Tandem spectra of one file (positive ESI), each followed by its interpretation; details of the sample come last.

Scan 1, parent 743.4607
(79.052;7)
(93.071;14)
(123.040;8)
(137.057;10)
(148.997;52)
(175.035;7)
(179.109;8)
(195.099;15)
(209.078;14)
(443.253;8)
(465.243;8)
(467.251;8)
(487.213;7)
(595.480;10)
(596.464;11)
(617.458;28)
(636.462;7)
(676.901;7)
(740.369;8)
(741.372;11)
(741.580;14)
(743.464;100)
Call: Ion formula probably C41H69NaO8P+. A better scan would help confirm this. RT 12.8 min.

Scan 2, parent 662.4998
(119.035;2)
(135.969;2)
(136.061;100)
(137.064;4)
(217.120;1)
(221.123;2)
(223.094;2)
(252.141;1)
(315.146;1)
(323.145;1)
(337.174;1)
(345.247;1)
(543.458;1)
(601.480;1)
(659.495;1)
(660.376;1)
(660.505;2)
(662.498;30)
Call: Ion formula probably C40H64N5O3+. A better scan would help confirm this. RT 12.9 min.

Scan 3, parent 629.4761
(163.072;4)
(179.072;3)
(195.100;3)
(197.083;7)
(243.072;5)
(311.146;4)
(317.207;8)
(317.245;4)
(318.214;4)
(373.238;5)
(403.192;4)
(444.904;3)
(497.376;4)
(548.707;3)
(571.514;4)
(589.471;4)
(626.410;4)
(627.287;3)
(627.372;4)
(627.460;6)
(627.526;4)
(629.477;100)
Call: Ion formula probably C37H66NaO6+. A better scan would help confirm this. RT 12.9 min.

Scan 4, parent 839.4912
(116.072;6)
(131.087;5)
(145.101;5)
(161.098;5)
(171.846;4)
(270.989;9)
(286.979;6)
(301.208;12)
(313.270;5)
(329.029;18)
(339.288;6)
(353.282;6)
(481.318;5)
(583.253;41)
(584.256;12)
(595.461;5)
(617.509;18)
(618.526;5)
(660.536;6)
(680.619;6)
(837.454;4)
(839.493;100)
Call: Ion formula probably C46H72NaO12+. RT 12.9 min.

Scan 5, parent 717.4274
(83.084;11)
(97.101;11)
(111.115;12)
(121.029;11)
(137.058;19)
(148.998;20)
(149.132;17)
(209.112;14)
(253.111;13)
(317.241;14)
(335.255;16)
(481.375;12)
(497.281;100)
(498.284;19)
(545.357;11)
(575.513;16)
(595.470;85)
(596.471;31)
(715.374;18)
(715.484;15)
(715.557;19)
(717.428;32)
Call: Small ions: 149.132 C11H17+, 97.101 C7H13+. RT 13.0 min.

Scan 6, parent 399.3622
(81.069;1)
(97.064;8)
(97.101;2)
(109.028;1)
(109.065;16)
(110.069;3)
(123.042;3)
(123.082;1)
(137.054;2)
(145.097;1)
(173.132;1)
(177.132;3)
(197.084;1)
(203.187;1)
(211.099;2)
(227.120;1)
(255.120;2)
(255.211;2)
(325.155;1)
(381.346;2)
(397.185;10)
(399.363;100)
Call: Fragment formulas: 255.211 C19H27+, 109.065 C7H9O+, 97.101 C7H13+, 97.064 C6H9O+. Likely formula C28H46O ([M+H]+, ion C28H47O+). Class: Steroids and steroid derivatives. RT 13.0 min.
Ranked candidates for C28H46O [M+H]+: CCC(C)CCCC(C)C1CCC2C3CCC4=CC(=O)CCC4(C)C3CCC12C: 0.20 | campest-4-en-3-one, CC(C)C(C)CCC(C)C1CCC2C3CCC4=CC(=O)CCC4(C)C3CCC12C: 0.11 | CC(C)CCCC(C)C1CCC2C3C(C)CC4=CC(=O)CCC4(C)C3CCC12C: 0.04 | CCC(CCCC(C)C)C1CCC2C3CCC4=CC(=O)CCC4(C)C3CCC12C: 0.04 | something else: 0.61

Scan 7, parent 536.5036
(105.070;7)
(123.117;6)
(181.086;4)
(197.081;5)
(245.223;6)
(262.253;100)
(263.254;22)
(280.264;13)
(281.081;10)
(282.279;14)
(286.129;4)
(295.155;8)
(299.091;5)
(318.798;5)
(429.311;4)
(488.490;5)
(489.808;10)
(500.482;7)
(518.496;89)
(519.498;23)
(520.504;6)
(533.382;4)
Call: Ion formula C34H66NO3+; adduct and structure open. A better scan would help confirm this. RT 13.0 min.

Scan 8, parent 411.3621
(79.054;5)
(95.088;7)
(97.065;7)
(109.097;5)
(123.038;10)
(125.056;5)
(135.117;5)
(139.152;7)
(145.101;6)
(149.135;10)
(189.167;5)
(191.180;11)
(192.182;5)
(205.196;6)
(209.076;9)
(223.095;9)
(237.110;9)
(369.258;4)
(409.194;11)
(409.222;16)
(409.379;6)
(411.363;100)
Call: Ion formula probably C29H47O+. A better scan would help confirm this. RT 13.1 min.

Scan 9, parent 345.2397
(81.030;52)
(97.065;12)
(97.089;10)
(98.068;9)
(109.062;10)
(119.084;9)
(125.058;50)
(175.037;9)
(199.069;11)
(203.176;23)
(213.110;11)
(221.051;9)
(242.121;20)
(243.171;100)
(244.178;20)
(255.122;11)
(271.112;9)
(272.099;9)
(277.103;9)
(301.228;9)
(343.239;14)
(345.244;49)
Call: Ion formula probably C20H34NaO3+. RT 13.1 min.

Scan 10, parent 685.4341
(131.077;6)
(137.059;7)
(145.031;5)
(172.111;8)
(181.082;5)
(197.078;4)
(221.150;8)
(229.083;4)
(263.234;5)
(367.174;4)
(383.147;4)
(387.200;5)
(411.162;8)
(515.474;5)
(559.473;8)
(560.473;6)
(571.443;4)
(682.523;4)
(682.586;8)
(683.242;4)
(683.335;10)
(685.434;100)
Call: Ion formula probably C42H63NaO4P+. This ion alone may not settle the call. RT 13.1 min.

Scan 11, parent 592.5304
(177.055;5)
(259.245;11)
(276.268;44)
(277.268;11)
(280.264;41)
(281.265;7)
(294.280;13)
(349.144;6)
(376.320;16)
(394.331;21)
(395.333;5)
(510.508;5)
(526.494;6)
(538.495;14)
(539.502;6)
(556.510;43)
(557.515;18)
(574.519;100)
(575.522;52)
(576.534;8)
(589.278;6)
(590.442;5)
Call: Neutral losses: H2O to 574.519, 2 H2O to 556.510. Tentatively the lipid Cer 37:3;O3 (C37H69NO4, [M+H]+). RT 13.2 min.

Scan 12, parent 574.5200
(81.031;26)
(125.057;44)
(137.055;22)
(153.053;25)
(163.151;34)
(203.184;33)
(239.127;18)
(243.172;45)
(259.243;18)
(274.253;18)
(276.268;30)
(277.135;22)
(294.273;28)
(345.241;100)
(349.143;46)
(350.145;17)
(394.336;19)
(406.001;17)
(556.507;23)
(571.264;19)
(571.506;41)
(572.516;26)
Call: Neutral losses: H2O to 556.507. Ion formula probably C37H68NO3+. This ion alone may not settle the call. Much of the strong signal is not assigned to this ion. RT 13.2 min.

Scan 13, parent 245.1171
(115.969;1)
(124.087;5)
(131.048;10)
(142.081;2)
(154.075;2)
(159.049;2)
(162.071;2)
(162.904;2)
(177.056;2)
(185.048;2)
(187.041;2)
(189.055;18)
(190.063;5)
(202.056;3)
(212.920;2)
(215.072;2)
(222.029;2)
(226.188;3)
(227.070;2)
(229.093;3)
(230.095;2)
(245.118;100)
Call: Neutral losses: C4H8 to 189.055. Fragments: 189.055 C11H9O3+, 131.048 C9H7O+. Tentatively Osthole, COc1ccc2ccc(=O)oc2c1CC=C(C)C or a related isomer (C15H16O3, [M+H]+). RT 13.3 min.
Ranked candidates for C15H16O3 [M+H]+: Osthole, COc1ccc2ccc(=O)oc2c1CC=C(C)C: 0.34 | 7-methoxy-8-pent-2-enylchromen-2-one, CCC=CCc1c(OC)ccc2ccc(=O)oc12: 0.06 | 7-methoxy-8-(3-methylbut-3-enyl)chromen-2-one, C=C(C)CCc1c(OC)ccc2ccc(=O)oc12: 0.04 | something else: 0.56

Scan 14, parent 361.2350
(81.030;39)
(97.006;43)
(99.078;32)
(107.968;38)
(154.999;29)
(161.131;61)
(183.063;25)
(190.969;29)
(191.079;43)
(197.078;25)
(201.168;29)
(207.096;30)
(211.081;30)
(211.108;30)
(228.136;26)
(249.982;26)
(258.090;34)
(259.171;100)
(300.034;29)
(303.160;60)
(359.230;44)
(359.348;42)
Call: Ion formula probably C20H34NaO4+. A better scan would help confirm this. RT 13.4 min.

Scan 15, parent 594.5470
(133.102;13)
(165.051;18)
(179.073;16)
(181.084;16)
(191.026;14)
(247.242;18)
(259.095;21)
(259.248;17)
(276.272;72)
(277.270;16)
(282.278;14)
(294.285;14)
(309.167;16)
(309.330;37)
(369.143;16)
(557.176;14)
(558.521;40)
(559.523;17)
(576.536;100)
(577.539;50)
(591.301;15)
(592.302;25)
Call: Neutral losses: H2O to 576.536. Assigned ions: 576.536 C37H70NO3+, 282.278 C18H36NO+, 247.242 C18H31+, 133.102 C10H13+. Likely formula C37H71NO4 ([M+H]+, ion C37H72NO4+). RT 13.6 min.

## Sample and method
Source: Citrus sinensis
Instrument: maXis 4G
Preparation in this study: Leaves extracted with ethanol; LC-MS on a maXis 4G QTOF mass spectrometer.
Material: leaf
Extract: ethanol
Method: maXis 4G LC-MS
Title: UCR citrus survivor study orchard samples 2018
